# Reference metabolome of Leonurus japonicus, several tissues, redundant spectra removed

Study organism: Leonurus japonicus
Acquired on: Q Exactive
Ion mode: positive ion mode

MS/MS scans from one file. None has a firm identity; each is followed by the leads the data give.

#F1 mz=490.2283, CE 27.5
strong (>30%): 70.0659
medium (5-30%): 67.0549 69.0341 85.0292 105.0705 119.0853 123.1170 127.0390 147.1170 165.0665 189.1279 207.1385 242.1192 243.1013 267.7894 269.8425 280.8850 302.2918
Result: Ion formula probably C22H36NO11+. Estimated probability 0.60.
Annotated peaks: 243.1013: C15H15O3+; 207.1385: C13H19O2+; 189.1279: C13H17O+; 147.1170: C11H15+; 127.0390: C6H7O3+; 123.1170: C9H15+; 119.0853: C9H11+; 105.0705: C8H9+; 85.0292: C4H5O2+; 70.0659: C4H8N+; 69.0341: C4H5O+; 67.0549: C5H7+

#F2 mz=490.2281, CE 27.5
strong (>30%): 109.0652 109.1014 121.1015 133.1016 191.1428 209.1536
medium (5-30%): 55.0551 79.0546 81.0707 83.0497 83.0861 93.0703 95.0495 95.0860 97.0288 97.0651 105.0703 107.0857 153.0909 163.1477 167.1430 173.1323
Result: Ion C22H36NO11+, likely [M+NH4]+ of C22H32O11; structure open. Estimated probability 0.88.
Annotated peaks: 209.1536: C13H21O2+; 191.1428: C13H19O+; 173.1323: C13H17+; 167.1430: C11H19O+; 163.1477: C12H19+; 153.0909: C9H13O2+; 133.1016: C10H13+; 121.1015: C9H13+; 109.1014: C8H13+; 109.0652: C7H9O+; 107.0857: C8H11+; 105.0703: C8H9+; 97.0651: C6H9O+; 97.0288: C5H5O2+; 95.0860: C7H11+; 95.0495: C6H7O+; 93.0703: C7H9+; 83.0861: C6H11+; 83.0497: C5H7O+; 81.0707: C6H9+; 79.0546: C6H7+; 55.0551: C4H7+

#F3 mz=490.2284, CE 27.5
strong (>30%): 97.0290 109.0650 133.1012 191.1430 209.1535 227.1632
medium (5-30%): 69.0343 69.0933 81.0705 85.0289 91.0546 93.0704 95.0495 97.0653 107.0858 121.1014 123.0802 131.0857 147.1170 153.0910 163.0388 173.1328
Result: Ion C22H36NO11+, likely [M+NH4]+ of C22H32O11; structure open. Estimated probability 0.87.
Annotated peaks: 209.1535: C13H21O2+; 191.1430: C13H19O+; 173.1328: C13H17+; 163.0388: C9H7O3+; 153.0910: C9H13O2+; 147.1170: C11H15+; 133.1012: C10H13+; 131.0857: C10H11+; 123.0802: C8H11O+; 121.1014: C9H13+; 109.0650: C7H9O+; 107.0858: C8H11+; 97.0653: C6H9O+; 97.0290: C5H5O2+; 95.0495: C6H7O+; 93.0704: C7H9+; 91.0546: C7H7+; 85.0289: C4H5O2+; 81.0705: C6H9+; 69.0343: C4H5O+

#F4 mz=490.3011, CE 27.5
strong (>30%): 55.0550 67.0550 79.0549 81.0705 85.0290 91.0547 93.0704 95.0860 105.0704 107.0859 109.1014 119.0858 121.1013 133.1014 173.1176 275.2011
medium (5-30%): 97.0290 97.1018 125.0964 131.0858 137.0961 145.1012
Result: Ion formula probably C24H44NO9+. Estimated probability 0.64.
Annotated peaks: 173.1176: C9H17O3+; 145.1012: C11H13+; 137.0961: C9H13O+; 133.1014: C10H13+; 131.0858: C10H11+; 125.0964: C8H13O+; 121.1013: C9H13+; 119.0858: C9H11+; 109.1014: C8H13+; 107.0859: C8H11+; 105.0704: C8H9+; 97.1018: C7H13+; 97.0290: C5H5O2+; 95.0860: C7H11+; 93.0704: C7H9+; 91.0547: C7H7+; 85.0290: C4H5O2+; 81.0705: C6H9+; 79.0549: C6H7+; 67.0550: C5H7+; 55.0550: C4H7+

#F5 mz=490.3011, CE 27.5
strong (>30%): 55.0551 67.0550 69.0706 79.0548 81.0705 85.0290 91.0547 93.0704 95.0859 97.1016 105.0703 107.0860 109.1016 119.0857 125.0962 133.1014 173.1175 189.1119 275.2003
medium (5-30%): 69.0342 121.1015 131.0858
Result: Ion formula probably C24H44NO9+. Estimated probability 0.64.
Annotated peaks: 189.1119: C9H17O4+; 173.1175: C9H17O3+; 133.1014: C10H13+; 131.0858: C10H11+; 125.0962: C8H13O+; 121.1015: C9H13+; 119.0857: C9H11+; 109.1016: C8H13+; 107.0860: C8H11+; 105.0703: C8H9+; 97.1016: C7H13+; 95.0859: C7H11+; 93.0704: C7H9+; 91.0547: C7H7+; 85.0290: C4H5O2+; 81.0705: C6H9+; 79.0548: C6H7+; 69.0706: C5H9+; 69.0342: C4H5O+; 67.0550: C5H7+; 55.0551: C4H7+

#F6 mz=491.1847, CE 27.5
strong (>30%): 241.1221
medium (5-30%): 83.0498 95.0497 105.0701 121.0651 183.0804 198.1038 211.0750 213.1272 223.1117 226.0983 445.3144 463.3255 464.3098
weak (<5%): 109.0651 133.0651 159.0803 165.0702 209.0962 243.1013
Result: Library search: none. Tentative formulas, best first: C32H27O5+ (80% of fragment height); C24H31N2O7S+ (86% of fragment height). Assuming C32H27O5+: main product ions: 243.1013 C15H15O3+, 241.1221 C16H17O2+, 223.1117 C16H15O+, 213.1272 C15H17O+, 211.0750 C14H11O2+, 209.0962 C15H13O+, 183.0804 C13H11O+, 165.0702 C13H9+, 159.0803 C11H11O+, 133.0651 C9H9O+, 121.0651 C8H9O+, 109.0651 C7H9O+, 105.0701 C8H9+, 95.0497 C6H7O+, 83.0498 C5H7O+.

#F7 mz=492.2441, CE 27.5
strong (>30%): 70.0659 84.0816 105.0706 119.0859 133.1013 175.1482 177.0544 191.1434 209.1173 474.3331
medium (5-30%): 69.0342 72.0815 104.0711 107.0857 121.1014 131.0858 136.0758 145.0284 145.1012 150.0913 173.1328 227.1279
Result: Ion formula probably C22H38NO11+. Estimated probability 0.58.
Annotated peaks: 227.1279: C12H19O4+; 209.1173: C12H17O3+; 191.1434: C13H19O+; 177.0544: C10H9O3+; 175.1482: C13H19+; 173.1328: C13H17+; 150.0913: C9H12NO+; 145.1012: C11H13+; 145.0284: C9H5O2+; 133.1013: C10H13+; 131.0858: C10H11+; 121.1014: C9H13+; 119.0859: C9H11+; 107.0857: C8H11+; 105.0706: C8H9+; 69.0342: C4H5O+

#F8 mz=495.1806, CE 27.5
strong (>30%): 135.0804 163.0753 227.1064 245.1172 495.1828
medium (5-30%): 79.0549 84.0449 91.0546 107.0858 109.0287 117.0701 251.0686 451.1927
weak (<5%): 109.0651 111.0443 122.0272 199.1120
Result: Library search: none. No formula scored well. By mass alone: 135.0804 C9H11O+, 117.0701 C9H9+, 109.0287 C6H5O2+, 107.0858 C8H11+, 91.0546 C7H7+, 84.0449 C4H6NO+.

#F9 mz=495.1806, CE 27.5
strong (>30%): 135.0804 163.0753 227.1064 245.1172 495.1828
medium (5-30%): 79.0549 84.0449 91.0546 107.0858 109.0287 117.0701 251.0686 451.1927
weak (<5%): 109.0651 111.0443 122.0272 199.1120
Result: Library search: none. No formula scored well. By mass alone: 135.0804 C9H11O+, 117.0701 C9H9+, 109.0287 C6H5O2+, 107.0858 C8H11+, 91.0546 C7H7+, 84.0449 C4H6NO+.

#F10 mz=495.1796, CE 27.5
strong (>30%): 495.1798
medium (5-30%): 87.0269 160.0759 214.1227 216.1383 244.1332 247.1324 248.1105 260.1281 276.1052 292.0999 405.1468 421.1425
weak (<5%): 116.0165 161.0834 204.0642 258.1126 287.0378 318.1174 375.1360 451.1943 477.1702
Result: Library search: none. Tentative formulas, best first: C23H31N2O8S+ (94% of fragment height). If right, neutral C23H30N2O8S, [M+H]+. Assuming C23H31N2O8S+: fragment formulas: 477.1702 C23H29N2O7S+, 421.1425 C20H25N2O6S+, 318.1174 C17H20NO3S+, 292.0999 C15H18NO3S+, 287.0378 C15H11O4S+, 276.1052 C15H18NO2S+, 260.1281 C15H18NO3+, 258.1126 C15H16NO3+, 248.1105 C14H18NOS+, 247.1324 C15H19O3+, 244.1332 C15H18NO2+, 216.1383 C14H18NO+, 214.1227 C14H16NO+, 160.0759 C10H10NO+, 116.0165 C4H6NOS+, 87.0269 C4H7S+. Precursor loses C8H13NO5 to 292.0999.

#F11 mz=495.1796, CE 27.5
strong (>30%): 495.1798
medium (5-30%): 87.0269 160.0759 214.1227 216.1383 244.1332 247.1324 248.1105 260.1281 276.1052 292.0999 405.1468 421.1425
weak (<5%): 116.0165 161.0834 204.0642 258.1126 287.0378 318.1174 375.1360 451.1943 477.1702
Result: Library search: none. Tentative formulas, best first: C23H31N2O8S+ (94% of fragment height). If right, neutral C23H30N2O8S, [M+H]+. Assuming C23H31N2O8S+: fragments: 477.1702 C23H29N2O7S+, 421.1425 C20H25N2O6S+, 318.1174 C17H20NO3S+, 292.0999 C15H18NO3S+, 287.0378 C15H11O4S+, 276.1052 C15H18NO2S+, 260.1281 C15H18NO3+, 258.1126 C15H16NO3+, 248.1105 C14H18NOS+, 247.1324 C15H19O3+, 244.1332 C15H18NO2+, 216.1383 C14H18NO+, 214.1227 C14H16NO+, 160.0759 C10H10NO+, 116.0165 C4H6NOS+, 87.0269 C4H7S+. Precursor loses C8H13NO5 to 292.0999.

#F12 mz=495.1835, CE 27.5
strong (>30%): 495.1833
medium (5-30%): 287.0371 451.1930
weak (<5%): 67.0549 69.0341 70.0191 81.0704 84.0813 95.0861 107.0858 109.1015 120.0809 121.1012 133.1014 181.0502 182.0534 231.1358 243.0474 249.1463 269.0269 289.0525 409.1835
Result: Ion formula probably C22H32NaO11+. Estimated probability 0.87.
Annotated peaks: 495.1833: C22H32NaO11+ precursor; 451.1930: C21H32NaO9+ (loss of CO2); 409.1835: C19H30NaO8+ (loss of C3H2O3); 289.0525: C9H14NaO9+; 287.0371: C9H12NaO9+; 269.0269: C9H10NaO8+; 249.1463: C13H22NaO3+; 243.0474: C8H12NaO7+; 231.1358: C13H20NaO2+; 181.0502: C9H9O4+; 133.1014: C10H13+; 121.1012: C9H13+; 109.1015: C8H13+; 107.0858: C8H11+; 95.0861: C7H11+; 81.0704: C6H9+; 69.0341: C4H5O+; 67.0549: C5H7+

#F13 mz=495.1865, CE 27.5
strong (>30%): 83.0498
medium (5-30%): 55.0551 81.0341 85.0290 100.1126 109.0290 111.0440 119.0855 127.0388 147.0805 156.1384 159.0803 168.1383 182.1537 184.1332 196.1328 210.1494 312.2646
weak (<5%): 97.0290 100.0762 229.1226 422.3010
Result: Ion formula probably C24H31O11+. Estimated probability 0.84.
Annotated peaks: 229.1226: C15H17O2+; 159.0803: C11H11O+; 147.0805: C10H11O+; 127.0388: C6H7O3+; 119.0855: C9H11+; 111.0440: C6H7O2+; 109.0290: C6H5O2+; 97.0290: C5H5O2+; 85.0290: C4H5O2+; 83.0498: C5H7O+; 81.0341: C5H5O+; 55.0551: C4H7+

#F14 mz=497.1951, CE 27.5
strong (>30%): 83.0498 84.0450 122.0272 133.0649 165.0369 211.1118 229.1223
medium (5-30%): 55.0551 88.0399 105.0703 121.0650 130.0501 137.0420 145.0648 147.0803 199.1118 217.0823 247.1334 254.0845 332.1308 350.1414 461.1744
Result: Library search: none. Tentative formulas, best first: C23H33N2O8S+ (90% of fragment height). If right, neutral C23H32N2O8S, [M+H]+. Assuming C23H33N2O8S+: peaks explained: 461.1744 C23H29N2O6S+, 254.0845 C12H16NO3S+, 247.1334 C15H19O3+, 229.1223 C15H17O2+, 217.0823 C8H13N2O5+, 199.1118 C14H15O+, 165.0369 C9H9OS+, 147.0803 C10H11O+, 145.0648 C10H9O+, 137.0420 C8H9S+, 133.0649 C9H9O+, 130.0501 C5H8NO3+, 122.0272 C3H8NO2S+, 121.0650 C8H9O+, 105.0703 C8H9+, 88.0399 C3H6NO2+, 84.0450 C4H6NO+, 83.0498 C5H7O+, 55.0551 C4H7+. Precursor loses 2 H2O to 461.1744.

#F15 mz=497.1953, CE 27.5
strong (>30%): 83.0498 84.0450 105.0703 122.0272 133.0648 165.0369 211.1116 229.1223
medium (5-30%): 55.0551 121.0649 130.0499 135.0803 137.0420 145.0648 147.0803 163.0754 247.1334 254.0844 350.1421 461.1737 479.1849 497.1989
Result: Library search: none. Tentative formulas, best first: C23H33N2O8S+ (97% of fragment height). If right, neutral C23H32N2O8S, [M+H]+. Assuming C23H33N2O8S+: fragments: 479.1849 C23H31N2O7S+, 461.1737 C23H29N2O6S+, 350.1421 C18H24NO4S+, 254.0844 C12H16NO3S+, 247.1334 C15H19O3+, 229.1223 C15H17O2+, 165.0369 C9H9OS+, 163.0754 C10H11O2+, 147.0803 C10H11O+, 145.0648 C10H9O+, 137.0420 C8H9S+, 135.0803 C9H11O+, 133.0648 C9H9O+, 130.0499 C5H8NO3+, 122.0272 C3H8NO2S+, 121.0649 C8H9O+, 105.0703 C8H9+, 84.0450 C4H6NO+, 83.0498 C5H7O+, 55.0551 C4H7+. Precursor loses H2O to 479.1849, 2 H2O to 461.1737.

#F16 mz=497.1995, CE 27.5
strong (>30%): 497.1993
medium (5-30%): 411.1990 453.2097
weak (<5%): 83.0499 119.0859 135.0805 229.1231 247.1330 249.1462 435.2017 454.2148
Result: Ion C22H34NaO11+, likely [M+Na]+ of C22H34O11; structure open. Estimated probability 0.85.
Annotated peaks: 497.1993: C22H34NaO11+ precursor; 453.2097: C21H34NaO9+ (loss of CO2); 411.1990: C19H32NaO8+ (loss of C3H2O3); 249.1462: C13H22NaO3+; 247.1330: C15H19O3+; 229.1231: C15H17O2+; 135.0805: C9H11O+; 119.0859: C9H11+; 83.0499: C5H7O+

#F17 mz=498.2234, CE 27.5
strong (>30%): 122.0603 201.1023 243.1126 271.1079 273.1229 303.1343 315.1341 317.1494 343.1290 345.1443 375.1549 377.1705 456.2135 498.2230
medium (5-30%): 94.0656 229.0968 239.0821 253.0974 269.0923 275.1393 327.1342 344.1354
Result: Ion formula probably C26H32N3O7+. Estimated probability 0.59.
Annotated peaks: 498.2230: C26H32N3O7+ precursor; 456.2135: C24H30N3O6+ (loss of C2H2O); 377.1705: C19H25N2O6+ (loss of C7H7NO); 375.1549: C19H23N2O6+ (loss of C7H9NO); 345.1443: C18H21N2O5+ (loss of C8H11NO2); 343.1290: C18H19N2O5+ (loss of C8H13NO2); 327.1342: C18H19N2O4+ (loss of C8H13NO3); 317.1494: C17H21N2O4+ (loss of C9H11NO3); 315.1341: C17H19N2O4+ (loss of C9H13NO3); 303.1343: C16H19N2O4+ (loss of C10H13NO3); 275.1393: C15H19N2O3+; 273.1229: C15H17N2O3+; 271.1079: C15H15N2O3+; 269.0923: C15H13N2O3+; 253.0974: C15H13N2O2+; 243.1126: C14H15N2O2+; 239.0821: C14H11N2O2+; 229.0968: C13H13N2O2+; 201.1023: C12H13N2O+; 122.0603: C7H8NO+; 94.0656: C6H8N+

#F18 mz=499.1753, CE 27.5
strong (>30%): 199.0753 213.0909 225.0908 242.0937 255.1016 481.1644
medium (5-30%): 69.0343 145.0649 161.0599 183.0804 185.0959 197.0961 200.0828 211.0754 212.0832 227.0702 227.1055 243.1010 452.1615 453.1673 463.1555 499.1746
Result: Ion C30H27O7+, likely [M+H]+ of C30H26O7; structure open. Estimated probability 0.81.
Annotated peaks: 499.1746: C30H27O7+ precursor; 481.1644: C30H25O6+ (loss of H2O); 463.1555: C30H23O5+ (loss of 2 H2O); 452.1615: C29H24O5+•; 255.1016: C16H15O3+; 243.1010: C15H15O3+; 242.0937: C15H14O3+•; 227.0702: C14H11O3+; 225.0908: C15H13O2+; 213.0909: C14H13O2+; 212.0832: C14H12O2+•; 211.0754: C14H11O2+; 199.0753: C13H11O2+; 197.0961: C14H13O+; 185.0959: C13H13O+; 183.0804: C13H11O+; 161.0599: C10H9O2+; 145.0649: C10H9O+; 69.0343: C4H5O+

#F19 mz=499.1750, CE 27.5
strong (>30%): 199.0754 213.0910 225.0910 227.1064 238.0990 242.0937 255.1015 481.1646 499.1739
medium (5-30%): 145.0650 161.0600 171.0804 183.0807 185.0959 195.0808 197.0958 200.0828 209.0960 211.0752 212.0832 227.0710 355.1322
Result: Ion C30H27O7+, likely [M+H]+ of C30H26O7; structure open. Estimated probability 0.79.
Annotated peaks: 499.1739: C30H27O7+ precursor; 481.1646: C30H25O6+ (loss of H2O); 355.1322: C24H19O3+ (loss of C6H8O4); 255.1015: C16H15O3+; 242.0937: C15H14O3+•; 238.0990: C16H14O2+•; 227.1064: C15H15O2+; 227.0710: C14H11O3+; 225.0910: C15H13O2+; 213.0910: C14H13O2+; 212.0832: C14H12O2+•; 211.0752: C14H11O2+; 209.0960: C15H13O+; 200.0828: C13H12O2+•; 199.0754: C13H11O2+; 197.0958: C14H13O+; 195.0808: C14H11O+; 185.0959: C13H13O+; 183.0807: C13H11O+; 171.0804: C12H11O+; 161.0600: C10H9O2+; 145.0650: C10H9O+

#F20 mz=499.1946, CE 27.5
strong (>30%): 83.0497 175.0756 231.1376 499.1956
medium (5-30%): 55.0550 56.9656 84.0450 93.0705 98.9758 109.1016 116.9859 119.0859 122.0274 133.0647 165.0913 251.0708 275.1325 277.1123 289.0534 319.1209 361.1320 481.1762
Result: Ion formula probably C25H32NaO9+. Estimated probability 0.65.
Annotated peaks: 499.1956: C25H32NaO9+ precursor; 289.0534: C9H14NaO9+; 251.0708: C16H11O3+; 231.1376: C15H19O2+; 175.0756: C11H11O2+; 165.0913: C10H13O2+; 133.0647: C9H9O+; 119.0859: C9H11+; 109.1016: C8H13+; 93.0705: C7H9+; 83.0497: C5H7O+; 55.0550: C4H7+

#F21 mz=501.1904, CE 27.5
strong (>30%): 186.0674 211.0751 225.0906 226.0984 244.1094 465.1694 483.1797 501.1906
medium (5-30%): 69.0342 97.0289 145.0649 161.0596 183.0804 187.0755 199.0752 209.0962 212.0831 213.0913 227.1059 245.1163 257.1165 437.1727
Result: Ion C30H29O7+, likely [M+H]+ of C30H28O7; structure open. Estimated probability 0.83.
Annotated peaks: 501.1906: C30H29O7+ precursor; 483.1797: C30H27O6+ (loss of H2O); 465.1694: C30H25O5+ (loss of 2 H2O); 244.1094: C15H16O3+•; 226.0984: C15H14O2+•; 225.0906: C15H13O2+; 213.0913: C14H13O2+; 212.0831: C14H12O2+•; 211.0751: C14H11O2+; 209.0962: C15H13O+; 199.0752: C13H11O2+; 187.0755: C12H11O2+; 186.0674: C12H10O2+•; 183.0804: C13H11O+; 161.0596: C10H9O2+; 145.0649: C10H9O+; 97.0289: C5H5O2+; 69.0342: C4H5O+

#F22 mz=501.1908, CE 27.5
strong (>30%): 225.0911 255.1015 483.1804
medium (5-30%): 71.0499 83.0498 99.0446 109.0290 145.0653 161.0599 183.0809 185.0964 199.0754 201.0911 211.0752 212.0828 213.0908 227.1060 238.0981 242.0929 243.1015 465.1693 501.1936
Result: Ion C30H29O7+, likely [M+H]+ of C30H28O7; structure open. Estimated probability 0.71.
Annotated peaks: 501.1936: C30H29O7+ precursor; 483.1804: C30H27O6+ (loss of H2O); 465.1693: C30H25O5+ (loss of 2 H2O); 255.1015: C16H15O3+; 243.1015: C15H15O3+; 225.0911: C15H13O2+; 213.0908: C14H13O2+; 212.0828: C14H12O2+•; 211.0752: C14H11O2+; 201.0911: C13H13O2+; 199.0754: C13H11O2+; 185.0964: C13H13O+; 183.0809: C13H11O+; 161.0599: C10H9O2+; 145.0653: C10H9O+; 109.0290: C6H5O2+; 99.0446: C5H7O2+; 83.0498: C5H7O+; 71.0499: C4H7O+
